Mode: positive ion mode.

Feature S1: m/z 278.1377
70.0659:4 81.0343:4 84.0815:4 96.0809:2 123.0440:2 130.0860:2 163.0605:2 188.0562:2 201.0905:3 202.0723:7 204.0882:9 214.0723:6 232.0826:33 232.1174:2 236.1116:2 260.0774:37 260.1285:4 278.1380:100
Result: Precursor loses H2O to 260.1285. By mass alone: 84.0815 C5H10N+, 81.0343 C5H5O+, 70.0659 C4H8N+. Observed at 27 s.

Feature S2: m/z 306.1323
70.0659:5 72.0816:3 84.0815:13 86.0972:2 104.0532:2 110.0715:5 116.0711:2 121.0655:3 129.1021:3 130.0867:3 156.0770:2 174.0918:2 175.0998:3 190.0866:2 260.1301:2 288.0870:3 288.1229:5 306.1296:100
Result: Precursor loses H2O to 288.1229. By mass alone: 156.0770 C6H10N3O2+, 130.0867 C6H12NO2+, 121.0655 C8H9O+, 116.0711 C5H10NO2+, 110.0715 C5H8N3+, 86.0972 C5H12N+, 84.0815 C5H10N+, 70.0659 C4H8N+. Often a marker: 110.0715 (histidine immonium), 86.0972 (leucine or isoleucine immonium), 84.0815 (lysine or pipecolate immonium); isomers are possible. Observed at 28 s.

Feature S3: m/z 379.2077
69.0344:7[C4H5O+] 70.0659:15[C4H8N+] 72.0816:7[C4H10N+] 84.0814:21[C5H10N+] 99.0444:14[C5H7O2+] 100.0761:34[C5H10NO+] 101.0601:13[C5H9O2+] 117.0549:16[C5H9O3+] 118.0866:66[C5H12NO2+] 144.1021:11[C7H14NO2+] 180.1018:8[C10H14NO2+] 181.0607:12[C8H9N2O3+] 216.1235:18[C10H18NO4+] 234.1339:53[C10H20NO5+] 244.1184:20[C11H18NO5+] 289.1205:6 361.1440:8 379.2066:100[precursor]
Result: Likely formula C16H30N2O8 ([M+H]+, ion C16H31N2O8+). Confidence 0.85. Observed at 28 s.

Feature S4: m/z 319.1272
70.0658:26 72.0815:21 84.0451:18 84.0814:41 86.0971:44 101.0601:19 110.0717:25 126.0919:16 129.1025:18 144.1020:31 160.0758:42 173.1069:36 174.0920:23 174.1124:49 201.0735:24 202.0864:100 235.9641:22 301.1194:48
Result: By mass alone: 144.1020 C7H14NO2+, 129.1025 C6H13N2O+, 126.0919 C7H12NO+, 110.0717 C5H8N3+, 101.0601 C5H9O2+, 86.0971 C5H12N+, 84.0814 C5H10N+, 84.0451 C4H6NO+, 72.0815 C4H10N+, 70.0658 C4H8N+. Often a marker: 110.0717 (histidine immonium), 84.0814 (lysine or pipecolate immonium), 84.0451 (glutamate or glutamine fragment); isomers are possible. Observed at 29 s.

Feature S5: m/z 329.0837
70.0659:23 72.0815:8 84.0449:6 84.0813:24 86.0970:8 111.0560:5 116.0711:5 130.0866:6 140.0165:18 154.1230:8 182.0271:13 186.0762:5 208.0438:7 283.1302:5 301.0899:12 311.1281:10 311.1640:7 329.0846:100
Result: Precursor loses CO to 301.0899. By mass alone: 116.0711 C5H10NO2+, 111.0560 C5H7N2O+, 86.0970 C5H12N+, 84.0813 C5H10N+, 84.0449 C4H6NO+, 72.0815 C4H10N+. Often a marker: 86.0970 (leucine or isoleucine immonium), 84.0813 (lysine or pipecolate immonium), 84.0449 (glutamate or glutamine fragment); isomers are possible. Observed at 29 s.

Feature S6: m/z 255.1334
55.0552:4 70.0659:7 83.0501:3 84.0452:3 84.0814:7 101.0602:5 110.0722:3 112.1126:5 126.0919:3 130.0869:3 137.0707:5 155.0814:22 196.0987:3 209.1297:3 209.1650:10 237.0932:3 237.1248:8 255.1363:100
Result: Precursor loses C5H7NO3 to 126.0919. By mass alone: 130.0869 C6H12NO2+, 126.0919 C7H12NO+, 112.1126 C7H14N+, 101.0602 C5H9O2+, 84.0814 C5H10N+, 84.0452 C4H6NO+, 70.0659 C4H8N+. Often a marker: 84.0814 (lysine or pipecolate immonium), 70.0659 (proline immonium); isomers are possible. Observed at 29 s.

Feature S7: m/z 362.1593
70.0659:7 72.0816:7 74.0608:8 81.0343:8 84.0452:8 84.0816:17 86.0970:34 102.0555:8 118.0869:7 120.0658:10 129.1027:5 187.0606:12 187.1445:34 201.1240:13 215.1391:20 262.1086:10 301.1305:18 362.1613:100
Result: By mass alone: 129.1027 C6H13N2O+, 120.0658 C4H10NO3+, 118.0869 C5H12NO2+, 102.0555 C4H8NO2+, 86.0970 C5H12N+, 84.0816 C5H10N+, 84.0452 C4H6NO+, 81.0343 C5H5O+, 74.0608 C3H8NO+, 72.0816 C4H10N+. Often a marker: 86.0970 (leucine or isoleucine immonium), 84.0816 (lysine or pipecolate immonium), 84.0452 (glutamate or glutamine fragment); isomers are possible. Observed at 29 s.

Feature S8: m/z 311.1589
70.0659:16[C4H8N+] 81.0342:8[C5H5O+] 84.0450:11[C4H6NO+] 84.0814:21[C5H10N+] 101.0602:7[C5H9O2+] 116.0706:6[C5H10NO2+] 129.1030:6[C6H13N2O+] 130.0867:6[C6H12NO2+] 136.0757:18[C8H10NO+] 165.0537:13 165.1026:5[C9H13N2O+] 182.0812:12[C9H12NO3+] 247.1078:9[C13H15N2O3+ (C2H8O2 lost)] 265.0821:8 265.1187:8[C13H17N2O4+ (C2H6O lost)] 293.1148:11 293.1524:8 311.1617:100[precursor]
Result: Ion formula probably C15H23N2O5+. This scan alone may not settle the call. Confidence 0.62. Observed at 29 s.

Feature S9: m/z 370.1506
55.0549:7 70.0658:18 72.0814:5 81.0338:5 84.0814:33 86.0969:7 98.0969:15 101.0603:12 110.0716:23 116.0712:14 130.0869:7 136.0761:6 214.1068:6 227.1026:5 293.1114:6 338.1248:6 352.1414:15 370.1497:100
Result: Precursor loses H2O to 352.1414, CH4O to 338.1248. Candidate ion formulas, none certain: C18H20N5O4+ 0.61. The first would be C18H19N5O4 as [M+H]+. Assuming C18H20N5O4+: fragment formulas: 352.1414 C18H18N5O3+, 338.1248 C17H16N5O3+, 227.1026 C10H15N2O4+, 136.0761 C8H10NO+, 130.0869 C6H12NO2+, 116.0712 C5H10NO2+, 110.0716 C5H8N3+, 101.0603 C5H9O2+, 98.0969 C6H12N+, 86.0969 C5H12N+, 84.0814 C5H10N+, 81.0338 C5H5O+, 72.0814 C4H10N+, 70.0658 C4H8N+, 55.0549 C4H7+. Observed at 30 s.

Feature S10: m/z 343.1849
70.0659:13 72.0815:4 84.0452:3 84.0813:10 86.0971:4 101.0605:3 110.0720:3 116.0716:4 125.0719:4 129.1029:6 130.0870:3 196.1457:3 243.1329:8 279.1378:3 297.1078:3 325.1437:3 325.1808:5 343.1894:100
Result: By mass alone: 130.0870 C6H12NO2+, 129.1029 C6H13N2O+, 101.0605 C5H9O2+, 86.0971 C5H12N+, 84.0813 C5H10N+, 72.0815 C4H10N+, 70.0659 C4H8N+. Often a marker: 86.0971 (leucine or isoleucine immonium), 84.0813 (lysine or pipecolate immonium), 70.0659 (proline immonium); isomers are possible. Observed at 30 s.

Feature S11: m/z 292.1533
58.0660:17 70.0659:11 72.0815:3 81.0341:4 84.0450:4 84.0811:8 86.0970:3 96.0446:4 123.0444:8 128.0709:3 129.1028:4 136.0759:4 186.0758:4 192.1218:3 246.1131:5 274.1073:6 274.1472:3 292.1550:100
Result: Precursor loses C2H6O to 246.1131. By mass alone: 136.0759 C8H10NO+, 129.1028 C6H13N2O+, 128.0709 C6H10NO2+, 123.0444 C7H7O2+, 96.0446 C5H6NO+, 86.0970 C5H12N+, 84.0811 C5H10N+, 84.0450 C4H6NO+, 81.0341 C5H5O+, 72.0815 C4H10N+, 70.0659 C4H8N+. Often a marker: 136.0759 (tyrosine immonium), 86.0970 (leucine or isoleucine immonium), 84.0811 (lysine or pipecolate immonium); isomers are possible. Observed at 30 s.

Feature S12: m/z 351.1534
55.0550:4[C4H7+] 70.0657:11[C4H8N+] 72.0813:6[C4H10N+] 81.0342:3[C5H5O+] 82.0656:4[C5H8N+] 84.0446:5[C4H6NO+] 84.0815:22[C5H10N+] 86.0969:7[C5H12N+] 110.0715:6 120.0807:8[C8H10N+] 129.1021:8[C6H13N2O+] 130.0859:5[C6H12NO2+] 188.0704:3[C11H10NO2+] 235.1422:3[C11H20N2NaO2+] 250.9501:3 287.1336:3 333.1455:48 351.1547:100[precursor]
Result: Ion formula probably C15H24N2NaO6+. This ion alone may not settle the call. Confidence 0.71. Observed at 31 s.

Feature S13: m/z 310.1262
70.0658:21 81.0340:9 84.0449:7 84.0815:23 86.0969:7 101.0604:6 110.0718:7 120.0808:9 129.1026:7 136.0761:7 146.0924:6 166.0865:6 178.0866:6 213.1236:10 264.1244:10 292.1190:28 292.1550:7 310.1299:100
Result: By mass alone: 146.0924 C5H12N3O2+, 136.0761 C8H10NO+, 129.1026 C6H13N2O+, 120.0808 C8H10N+, 110.0718 C5H8N3+, 101.0604 C5H9O2+, 86.0969 C5H12N+, 84.0815 C5H10N+, 84.0449 C4H6NO+, 81.0340 C5H5O+, 70.0658 C4H8N+. Often a marker: 136.0761 (tyrosine immonium), 120.0808 (phenylalanine immonium), 110.0718 (histidine immonium); isomers are possible. Observed at 31 s.

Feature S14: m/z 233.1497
56.0503:9[C3H6N+] 58.0660:4[C3H8N+] 72.0815:2 74.0608:100[C3H8NO+] 81.0342:5[C5H5O+] 84.0450:4 84.0813:2 86.0970:27[C5H12N+] 101.0712:7[C4H9N2O+] 132.1021:37[C6H14NO2+] 142.1231:3 169.1337:4 187.0870:3 187.1443:29[C9H19N2O2+ (CH2O2 lost)] 215.1391:7[C10H19N2O3+ (H2O lost)] 233.1502:11[precursor]
Result: Likely formula C10H20N2O4 ([M+H]+, ion C10H21N2O4+). Likely class: Carboxylic acids and derivatives. Confidence 0.99. Observed at 31 s.
Chance of each structure for C10H20N2O4 [M+H]+: 0.30 Threonylleucine, CC(C)CC(NC(=O)C(N)C(C)O)C(=O)O | 0.10 Thr-Ile, CCC(C)C(NC(=O)C(N)C(C)O)C(=O)O | 0.60 other

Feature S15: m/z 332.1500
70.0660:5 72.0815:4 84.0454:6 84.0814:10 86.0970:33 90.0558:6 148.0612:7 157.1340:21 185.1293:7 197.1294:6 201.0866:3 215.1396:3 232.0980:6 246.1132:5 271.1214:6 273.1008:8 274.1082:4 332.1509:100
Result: By mass alone: 157.1340 C8H17N2O+, 90.0558 C3H8NO2+, 86.0970 C5H12N+, 84.0814 C5H10N+, 72.0815 C4H10N+. Often a marker: 86.0970 (leucine or isoleucine immonium), 84.0814 (lysine or pipecolate immonium); isomers are possible. Observed at 32 s.

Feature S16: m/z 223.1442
55.0551:14[C4H7+] 59.0499:2[C3H7O+] 83.0498:8[C5H7O+] 84.0813:4[C5H10N+] 87.0446:4[C4H7O2+] 101.0602:37[C5H9O2+] 120.0811:4[C8H10N+] 123.0919:45[C7H11N2+] 130.0862:1 134.0965:1 137.1070:4[C8H13N2+ (C4H6O2 lost)] 149.0601:2[C9H9O2+ (C3H10N2 lost)] 163.0396:2 177.0544:2 177.1028:1 205.0965:7 206.0460:2 223.1446:100[precursor]
Result: Ion formula probably C12H19N2O2+. Confidence 0.70. Observed at 32 s.

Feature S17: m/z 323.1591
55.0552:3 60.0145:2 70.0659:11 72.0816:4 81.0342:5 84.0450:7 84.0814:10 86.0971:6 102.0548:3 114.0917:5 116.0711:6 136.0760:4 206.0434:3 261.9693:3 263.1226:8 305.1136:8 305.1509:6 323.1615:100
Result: By mass alone: 136.0760 C8H10NO+, 116.0711 C5H10NO2+, 114.0917 C6H12NO+, 102.0548 C4H8NO2+, 86.0971 C5H12N+, 84.0814 C5H10N+, 84.0450 C4H6NO+, 81.0342 C5H5O+, 70.0659 C4H8N+. Often a marker: 136.0760 (tyrosine immonium), 86.0971 (leucine or isoleucine immonium), 84.0814 (lysine or pipecolate immonium); isomers are possible. Observed at 33 s.

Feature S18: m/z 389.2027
70.0659:6[C4H8N+] 72.0817:4[C4H10N+] 81.9410:3 84.0455:3[C4H6NO+] 84.0813:15[C5H10N+] 84.9297:3 86.0971:14[C5H12N+] 116.0711:4[C5H10NO2+] 129.1029:11[C6H13N2O+] 130.0503:3[C5H8NO3+] 146.0930:5[C5H12N3O2+] 199.0978:3 251.7298:3 389.2052:100[precursor]
Result: Ion formula probably C16H29N4O7+. Confidence 0.61. Observed at 35 s.

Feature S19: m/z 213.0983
69.0707:2 70.0659:6[C4H8N+] 72.0815:19[C4H10N+] 84.0449:3 84.0815:6[C5H10N+] 86.0971:29[C5H12N+] 88.0763:3 129.9963:3 149.0602:2 167.0703:7 167.0821:2 167.1181:2 170.0801:32[C6H10N4O2+•] 185.1035:100[C7H13N4O2+ (CO lost)] 185.1652:4 195.0643:2 195.1129:6 213.0983:7[precursor]
Result: Likely formula C8H12N4O3 ([M+H]+, ion C8H13N4O3+). Confidence 0.90. Observed at 36 s.
Chance of each structure for C8H12N4O3 [M+H]+: 0.49 CN(C=O)c1c(N)n(C)c(=O)n(C)c1=O | 0.51 other

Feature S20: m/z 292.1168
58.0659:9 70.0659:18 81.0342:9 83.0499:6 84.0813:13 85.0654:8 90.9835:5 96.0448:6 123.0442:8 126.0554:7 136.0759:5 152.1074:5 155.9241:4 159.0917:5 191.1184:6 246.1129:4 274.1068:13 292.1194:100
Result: Precursor loses H2O to 274.1068, CH2O2 to 246.1129. By mass alone: 159.0917 C10H11N2+, 152.1074 C9H14NO+, 136.0759 C8H10NO+, 126.0554 C6H8NO2+, 123.0442 C7H7O2+, 96.0448 C5H6NO+, 85.0654 C5H9O+, 84.0813 C5H10N+, 83.0499 C5H7O+, 81.0342 C5H5O+, 70.0659 C4H8N+. Often a marker: 159.0917 (tryptophan immonium), 136.0759 (tyrosine immonium), 84.0813 (lysine or pipecolate immonium); isomers are possible. Candidate ion formulas, none certain: C14H15N5NaO+ 0.08. Observed at 36 s.

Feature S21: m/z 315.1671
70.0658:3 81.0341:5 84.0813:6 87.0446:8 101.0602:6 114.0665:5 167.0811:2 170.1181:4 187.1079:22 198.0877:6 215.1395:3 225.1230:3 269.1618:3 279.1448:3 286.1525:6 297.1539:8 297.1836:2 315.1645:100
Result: Precursor loses CH2O2 to 269.1618. By mass alone: 170.1181 C9H16NO2+, 114.0665 C4H8N3O+, 101.0602 C5H9O2+, 87.0446 C4H7O2+, 84.0813 C5H10N+, 81.0341 C5H5O+, 70.0658 C4H8N+. Often a marker: 84.0813 (lysine or pipecolate immonium); isomers are possible. Observed at 37 s.

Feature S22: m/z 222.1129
70.0657:2[C4H8N+] 82.0656:2[C5H8N+] 95.0495:2[C6H7O+] 101.0600:2[C5H9O2+] 110.0602:2[C6H8NO+] 122.0602:2[C7H8NO+] 134.0599:5[C8H8NO+ (C4H8O2 lost)] 148.0752:3[C9H10NO+ (C3H6O2 lost)] 158.0957:2 164.0701:3[C9H10NO2+ (C3H6O lost)] 176.0703:6[C10H10NO2+ (C2H6O lost)] 176.1069:8[C11H14NO+ (CH2O2 lost)] 178.0857:3[C10H12NO2+ (C2H4O lost)] 178.1213:2 194.0810:5[C10H12NO3+ (C2H4 lost)] 204.0651:4 204.1005:8 222.1120:100[precursor]
Result: Likely formula C12H15NO3 ([M+H]+, ion C12H16NO3+). Confidence 0.82. Observed at 37 s.
Chance of each structure for C12H15NO3 [M+H]+: 0.20 O=C(O)C1(Nc2ccc(O)cc2)CCCC1 (in silico) | 0.80 other

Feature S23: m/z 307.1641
55.0552:4[C4H7+] 70.0657:4[C4H8N+] 72.0813:4[C4H10N+] 84.0813:4[C5H10N+] 98.0970:31[C6H12N+] 100.0762:35[C5H10NO+] 101.0601:4[C5H9O2+] 123.0444:3[C7H7O2+] 130.0871:4[C6H12NO2+] 148.0968:3[C6H14NO3+] 163.0397:3[C9H7O3+] 164.1072:4[C10H14NO+] 207.1128:40[C11H15N2O2+] 261.0871:5 261.1253:3 287.7112:3 289.1235:3 307.1664:100[precursor]
Result: Ion formula probably C16H23N2O4+. This scan alone may not settle the call. Confidence 0.64. Observed at 38 s.

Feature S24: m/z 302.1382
64.0803:3 70.0657:5[C4H8N+] 72.0815:17[C4H10N+] 81.0342:5[C5H5O+] 84.0451:4[C4H6NO+] 84.0814:8[C5H10N+] 86.0971:48[C5H12N+] 102.0919:12[C5H12NO+] 123.1167:3[C9H15+] 144.1020:3[C7H14NO2+] 161.1041:3 185.1650:29 187.9210:3 213.1602:10 243.1254:11[C15H17NO2+•] 278.0514:4 284.0919:4 302.1388:100[precursor]
Result: Ion formula probably C17H20NO4+. This scan alone may not settle the call. Confidence 0.68. Observed at 41 s.
Chance of each structure for C17H19NO4 [M+H]+: 0.19 Oxymorphone, CN1CCC23c4c5ccc(O)c4OC2C(=O)CCC3(O)C1C5 | 0.07 CC1N(C)C2CC34c5c2ccc(O)c5OC3C(=O)CCC14O | 0.03 CN1CCC23CC(=O)C=CC2(O)C1Cc1ccc(O)c(O)c13 | 0.71 other

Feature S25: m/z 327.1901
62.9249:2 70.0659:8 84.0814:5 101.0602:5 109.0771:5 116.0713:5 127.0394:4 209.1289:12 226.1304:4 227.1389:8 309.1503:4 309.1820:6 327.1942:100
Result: By mass alone: 127.0394 C6H7O3+, 116.0713 C5H10NO2+, 101.0602 C5H9O2+, 84.0814 C5H10N+, 70.0659 C4H8N+. Often a marker: 84.0814 (lysine or pipecolate immonium), 70.0659 (proline immonium); isomers are possible. Observed at 41 s.

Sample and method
Sample origin: Homo sapiens
Acquired on: Q Exactive
Study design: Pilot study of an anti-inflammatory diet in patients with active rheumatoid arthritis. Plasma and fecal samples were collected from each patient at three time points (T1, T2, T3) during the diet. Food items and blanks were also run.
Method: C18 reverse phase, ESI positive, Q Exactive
Treatment: anti-inflammatory diet
Time: visit T2
Clinical group: rheumatoid arthritis
Extract: methanol-water (1:1)
Material: feces
Project: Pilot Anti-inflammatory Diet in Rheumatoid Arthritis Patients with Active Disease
